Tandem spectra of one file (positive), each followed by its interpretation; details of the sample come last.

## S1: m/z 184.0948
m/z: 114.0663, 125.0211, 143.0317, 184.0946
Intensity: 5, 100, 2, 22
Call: Tentatively Carnitine, C[N+](C)(C)CC(O)CC(=O)O (C7H15NO3, [M+Na]+). Estimated probability 0.64. Retention 18 s.
Possible structures for C7H16NO3 [M+Na]+ (probability): 0.64 Carnitine, C[N+](C)(C)CC(O)CC(=O)O; 0.36 none of these

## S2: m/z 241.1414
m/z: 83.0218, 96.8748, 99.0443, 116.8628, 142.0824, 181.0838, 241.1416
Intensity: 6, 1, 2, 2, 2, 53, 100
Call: Ion formula probably C11H22NaO4+. A better scan would help confirm this. Estimated probability 0.80. Retention 98 s.

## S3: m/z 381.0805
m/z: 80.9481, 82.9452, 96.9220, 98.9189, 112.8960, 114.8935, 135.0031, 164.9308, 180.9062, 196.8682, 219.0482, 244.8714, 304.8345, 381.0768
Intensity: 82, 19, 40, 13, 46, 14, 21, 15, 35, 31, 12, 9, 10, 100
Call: Reads as inorganic or metal-containing ion. Estimated probability 0.80. Retention 18 s.

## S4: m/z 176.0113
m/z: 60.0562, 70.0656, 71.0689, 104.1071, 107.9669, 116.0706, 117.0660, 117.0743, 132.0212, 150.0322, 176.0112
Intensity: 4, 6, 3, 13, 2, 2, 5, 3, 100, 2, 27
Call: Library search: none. Formula: undetermined. Precursor loses CO2 to 132.0212. Retention 16 s.

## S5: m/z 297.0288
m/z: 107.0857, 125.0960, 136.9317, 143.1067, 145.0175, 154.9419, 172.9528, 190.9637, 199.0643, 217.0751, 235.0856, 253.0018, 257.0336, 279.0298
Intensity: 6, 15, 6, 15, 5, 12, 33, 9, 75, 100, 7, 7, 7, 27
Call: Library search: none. Formula: undetermined. Retention 46 s.

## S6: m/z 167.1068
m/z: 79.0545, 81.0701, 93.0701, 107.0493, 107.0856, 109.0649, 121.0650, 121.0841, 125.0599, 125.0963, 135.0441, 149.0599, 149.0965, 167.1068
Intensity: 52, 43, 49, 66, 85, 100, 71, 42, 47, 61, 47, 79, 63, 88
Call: Fragments: 109.0649 C7H9O+, 107.0856 C8H11+. C10H15O2+; most likely C10H14O2 as [M+H]+. No structure assigned. Estimated probability 0.83. Retention 43 s.

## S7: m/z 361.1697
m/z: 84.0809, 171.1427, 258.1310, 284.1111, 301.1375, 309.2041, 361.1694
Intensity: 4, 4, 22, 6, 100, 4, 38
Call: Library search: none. Tentative formulas, best first: C18H25N4O2S+ (score 0.56, explains 83%). If right, neutral C18H24N4O2S, [M+H]+. If C18H25N4O2S+: main product ions: 301.1375 C17H21N2OS+, 284.1111 C17H18NOS+, 258.1310 C16H20NS+, 84.0809 C5H10N+. Retention 28 s.

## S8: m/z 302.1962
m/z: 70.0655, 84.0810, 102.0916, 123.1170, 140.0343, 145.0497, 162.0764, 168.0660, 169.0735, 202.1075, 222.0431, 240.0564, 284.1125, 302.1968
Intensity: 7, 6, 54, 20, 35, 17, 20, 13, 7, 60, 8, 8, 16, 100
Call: Tentatively CC1(C)CC(O)CC(C)(C)N1CCOC(=O)CCC(=O)O (C15H27NO5, [M+H]+). A better scan would help confirm this. Estimated probability 0.64. Retention 29 s.
Possible structures for C15H27NO5 [M+H]+ (probability): 0.64 CC1(C)CC(O)CC(C)(C)N1CCOC(=O)CCC(=O)O; 0.36 none of these

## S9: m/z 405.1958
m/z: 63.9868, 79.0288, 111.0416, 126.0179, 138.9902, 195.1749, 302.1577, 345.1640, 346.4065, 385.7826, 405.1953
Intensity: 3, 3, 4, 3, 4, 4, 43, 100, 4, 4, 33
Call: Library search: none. Tentative formulas, best first: C20H29N4O3S+ (score 0.26, explains 69%). Retention 56 s.

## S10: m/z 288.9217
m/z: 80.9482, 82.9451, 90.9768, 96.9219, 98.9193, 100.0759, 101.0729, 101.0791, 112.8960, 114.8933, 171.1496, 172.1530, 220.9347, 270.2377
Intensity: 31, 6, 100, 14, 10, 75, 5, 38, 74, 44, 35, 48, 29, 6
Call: Reads as inorganic or metal-containing ion. Estimated probability 0.80. Retention 15 s.

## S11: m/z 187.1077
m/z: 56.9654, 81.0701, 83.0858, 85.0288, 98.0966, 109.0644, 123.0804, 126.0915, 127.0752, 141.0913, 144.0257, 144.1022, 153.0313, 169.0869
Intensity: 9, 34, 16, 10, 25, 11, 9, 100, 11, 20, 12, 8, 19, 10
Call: Assigned ions: 126.0915 C7H12NO+, 98.0966 C6H12N+, 81.0701 C6H9+. C8H15N2O3+; most likely C8H14N2O3 as [M+H]+. No structure assigned. Estimated probability 0.77. Retention 42 s.

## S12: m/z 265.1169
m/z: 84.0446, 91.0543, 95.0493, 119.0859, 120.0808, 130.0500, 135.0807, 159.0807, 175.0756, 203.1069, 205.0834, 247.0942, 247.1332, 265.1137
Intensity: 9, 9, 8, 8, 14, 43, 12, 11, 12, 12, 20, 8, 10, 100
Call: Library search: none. Formula: undetermined. Small ions: 135.0807 C9H11O+, 130.0500 C5H8NO3+, 120.0808 C8H10N+, 91.0543 C7H7+, 84.0446 C4H6NO+. Commonly read as 120.0808 (phenylalanine immonium), 91.0543 (benzyl or tropylium), 84.0446 (glutamate or glutamine fragment), though other structures fit. Retention 93 s.

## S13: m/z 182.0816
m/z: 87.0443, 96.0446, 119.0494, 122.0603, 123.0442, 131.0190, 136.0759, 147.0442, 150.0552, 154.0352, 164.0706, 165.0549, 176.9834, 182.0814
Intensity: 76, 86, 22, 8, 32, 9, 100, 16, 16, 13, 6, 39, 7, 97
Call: Main product ions: 165.0549 C9H9O3+, 136.0759 C8H10NO+, 123.0442 C7H7O2+, 119.0494 C8H7O+, 96.0446 C5H6NO+, 87.0443 C4H7O2+. [M+H]+ of C9H11NO3, probably Tyrosine, NC(Cc1ccc(O)cc1)C(=O)O. Likely class: Carboxylic acids and derivatives. Estimated probability 0.88. Retention 21 s.
Possible structures for C9H11NO3 [M+H]+ (probability): 0.88 Tyrosine, NC(Cc1ccc(O)cc1)C(=O)O; 0.12 none of these

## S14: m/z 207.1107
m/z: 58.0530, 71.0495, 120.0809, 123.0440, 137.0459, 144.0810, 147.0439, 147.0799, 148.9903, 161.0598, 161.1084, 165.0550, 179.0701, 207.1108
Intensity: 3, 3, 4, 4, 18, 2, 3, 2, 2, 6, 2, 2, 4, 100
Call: C9H16N2NaO2+; most likely C9H16N2O2 as [M+Na]+. No structure assigned. Another ion of the same compound would help confirm this. Estimated probability 0.77. Retention 34 s.

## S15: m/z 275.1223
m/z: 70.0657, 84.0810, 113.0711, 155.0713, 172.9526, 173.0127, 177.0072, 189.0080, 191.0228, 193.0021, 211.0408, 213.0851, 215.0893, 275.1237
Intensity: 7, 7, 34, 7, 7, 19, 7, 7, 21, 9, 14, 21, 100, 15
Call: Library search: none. Formula: undetermined. Small ions: 113.0711 C5H9N2O+, 84.0810 C5H10N+, 70.0657 C4H8N+. Retention 25 s.

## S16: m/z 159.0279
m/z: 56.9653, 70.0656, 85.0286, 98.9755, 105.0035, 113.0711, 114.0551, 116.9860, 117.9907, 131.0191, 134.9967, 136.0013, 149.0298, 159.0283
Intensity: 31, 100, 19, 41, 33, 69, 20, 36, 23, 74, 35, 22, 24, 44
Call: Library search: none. Formula: undetermined. Precursor loses C2H2O3 to 85.0286. Small ions: 85.0286 C4H5O2+. Retention 23 s.

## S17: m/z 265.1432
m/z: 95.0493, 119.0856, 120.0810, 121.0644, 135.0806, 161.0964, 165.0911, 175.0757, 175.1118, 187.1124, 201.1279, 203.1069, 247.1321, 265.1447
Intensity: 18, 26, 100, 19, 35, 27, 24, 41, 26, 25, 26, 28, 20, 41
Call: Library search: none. Formula: undetermined. Precursor loses H2O to 247.1321, CH2O2 + H2O to 201.1279, C6H10O4 to 119.0856. Small ions: 135.0806 C9H11O+, 120.0810 C8H10N+, 119.0856 C9H11+, 95.0493 C6H7O+. Commonly read as 120.0810 (phenylalanine immonium), though other structures fit. Retention 82 s.

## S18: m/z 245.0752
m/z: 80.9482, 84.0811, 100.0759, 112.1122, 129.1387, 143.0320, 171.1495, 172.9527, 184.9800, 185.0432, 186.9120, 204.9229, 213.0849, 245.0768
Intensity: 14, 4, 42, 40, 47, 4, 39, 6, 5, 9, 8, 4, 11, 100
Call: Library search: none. Formula: undetermined. Small ions: 100.0759 C5H10NO+, 84.0811 C5H10N+. Retention 20 s.

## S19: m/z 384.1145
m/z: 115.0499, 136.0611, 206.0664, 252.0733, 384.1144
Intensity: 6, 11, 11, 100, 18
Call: Peaks explained: 252.0733 C9H10N5O4+, 206.0664 C7H12NO6+, 115.0499 C4H7N2O2+. Tentatively S-N6-succinyladenosine, O=C(O)CC(Nc1ncnc2c1ncn2C1OC(CO)C(O)C1O)C(=O)O (C14H17N5O8, [M+H]+). Estimated probability 0.58. Retention 33 s.
Possible structures for C14H17N5O8 [M+H]+ (probability): 0.58 S-N6-succinyladenosine, O=C(O)CC(Nc1ncnc2c1ncn2C1OC(CO)C(O)C1O)C(=O)O; 0.42 none of these

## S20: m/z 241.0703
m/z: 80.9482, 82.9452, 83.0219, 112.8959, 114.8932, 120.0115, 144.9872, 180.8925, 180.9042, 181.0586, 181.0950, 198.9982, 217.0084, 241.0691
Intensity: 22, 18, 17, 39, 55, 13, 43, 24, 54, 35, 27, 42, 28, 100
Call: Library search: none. Formula: undetermined. Retention 18 s.

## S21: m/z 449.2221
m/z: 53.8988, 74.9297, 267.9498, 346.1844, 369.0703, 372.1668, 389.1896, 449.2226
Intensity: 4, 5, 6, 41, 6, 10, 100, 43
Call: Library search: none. Tentative formulas, best first: C22H33N4O4S+ (score 0.12, explains 57%). Retention 97 s.

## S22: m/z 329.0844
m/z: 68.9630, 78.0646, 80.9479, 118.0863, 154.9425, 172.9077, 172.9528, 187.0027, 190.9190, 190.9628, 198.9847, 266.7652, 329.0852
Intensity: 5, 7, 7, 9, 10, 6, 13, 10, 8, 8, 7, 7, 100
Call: Ion formula probably C12H18NaO9+. Another ion of the same compound would help confirm this. Retention 22 s.

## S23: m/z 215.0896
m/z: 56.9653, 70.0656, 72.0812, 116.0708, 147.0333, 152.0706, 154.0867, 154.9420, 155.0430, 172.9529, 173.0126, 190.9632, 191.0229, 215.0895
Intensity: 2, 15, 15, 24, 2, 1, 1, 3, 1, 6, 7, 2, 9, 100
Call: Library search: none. Formula: undetermined. Small ions: 72.0812 C4H10N+, 70.0656 C4H8N+. Commonly read as 70.0656 (proline immonium), though other structures fit. Retention 24 s.

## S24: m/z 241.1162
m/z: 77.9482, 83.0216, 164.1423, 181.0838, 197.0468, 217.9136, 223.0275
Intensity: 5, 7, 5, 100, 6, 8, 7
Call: Ion formula probably C9H18N2NaO4+. Estimated probability 0.70. Retention 91 s.

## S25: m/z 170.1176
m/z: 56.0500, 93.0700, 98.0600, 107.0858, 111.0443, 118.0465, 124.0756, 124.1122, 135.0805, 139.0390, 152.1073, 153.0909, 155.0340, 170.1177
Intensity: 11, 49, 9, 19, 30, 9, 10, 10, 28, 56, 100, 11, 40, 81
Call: Main product ions: 152.1073 C9H14NO+, 93.0700 C7H9+. C9H16NO2+; most likely C9H15NO2 as [M+H]+. No structure assigned. Estimated probability 0.71. Retention 51 s.
Possible structures for C9H15NO2 [M+H]+ (probability): 0.08 1-(aminomethyl)-5-methyl-8-oxabicyclo[3.2.1]octan-3-one, CC12CCC(CN)(CC(=O)C1)O2; 0.06 NCC1(CC(=O)O)CC=CCC1 (in silico); 0.86 none of these

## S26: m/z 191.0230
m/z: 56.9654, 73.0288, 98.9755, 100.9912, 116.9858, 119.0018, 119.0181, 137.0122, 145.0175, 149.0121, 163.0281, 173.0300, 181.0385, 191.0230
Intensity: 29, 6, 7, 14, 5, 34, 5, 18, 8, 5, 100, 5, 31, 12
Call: Probably not a sample metabolite as such: calcium adduct ion, CaC5H11O5+. Estimated probability 0.94. Retention 21 s.

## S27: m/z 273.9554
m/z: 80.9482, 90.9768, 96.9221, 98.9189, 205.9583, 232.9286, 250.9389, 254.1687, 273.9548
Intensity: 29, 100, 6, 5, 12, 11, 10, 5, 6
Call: Reads as inorganic or metal-containing ion. Estimated probability 0.80. Retention 15 s.

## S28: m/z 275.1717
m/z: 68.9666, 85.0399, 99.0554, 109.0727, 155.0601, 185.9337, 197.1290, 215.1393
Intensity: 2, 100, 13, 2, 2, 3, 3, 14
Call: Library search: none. Tentative formulas, best first: C11H23N4O4+ (score 0.78, explains 82%). If right, neutral C11H22N4O4, [M+H]+. If C11H23N4O4+: assigned ions: 215.1393 C10H19N2O3+, 85.0399 C3H5N2O+. Retention 80 s.

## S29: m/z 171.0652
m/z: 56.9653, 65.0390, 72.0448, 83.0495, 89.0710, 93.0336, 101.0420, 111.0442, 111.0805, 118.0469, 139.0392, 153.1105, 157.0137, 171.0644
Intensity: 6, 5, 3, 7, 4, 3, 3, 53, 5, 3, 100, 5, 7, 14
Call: Fragment formulas: 139.0392 C7H7O3+, 111.0442 C6H7O2+, 83.0495 C5H7O+, 65.0390 C5H5+. C8H11O4+; most likely C8H10O4 as [M+H]+. No structure assigned. Estimated probability 0.90. Retention 51 s.

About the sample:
Sample origin: Homo sapiens
MS platform: Q Exactive
Preparation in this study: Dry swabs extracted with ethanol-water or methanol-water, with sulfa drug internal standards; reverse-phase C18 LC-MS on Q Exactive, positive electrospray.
Extract: ethanol-water (1:1)
Clinical group: Staphylococcus aureus device infection
Time: day 10
Treatment: bacteriophage therapy with antibiotics
Method: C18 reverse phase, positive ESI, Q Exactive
Material: skin swab
Data set: Bacteriophage
MassIVE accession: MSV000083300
